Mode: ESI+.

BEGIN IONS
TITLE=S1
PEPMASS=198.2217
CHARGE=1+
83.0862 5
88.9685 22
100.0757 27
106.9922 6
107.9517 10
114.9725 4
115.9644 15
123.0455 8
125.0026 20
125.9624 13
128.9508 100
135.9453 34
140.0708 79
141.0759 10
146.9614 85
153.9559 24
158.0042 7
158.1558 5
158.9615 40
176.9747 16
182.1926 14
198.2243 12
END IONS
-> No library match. Formula: undetermined. Observed at 261 s.

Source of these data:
Organism: Zea mays with Bacillus subtilis
Mass spectrometer: Q-Exactive
Preparation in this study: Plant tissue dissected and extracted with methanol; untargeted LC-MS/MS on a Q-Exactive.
Treatment: Bacillus subtilis inoculation
Material: corn plant tissue
Extract: methanol
Dataset: Corn-Bacillus Interaction V
Accession: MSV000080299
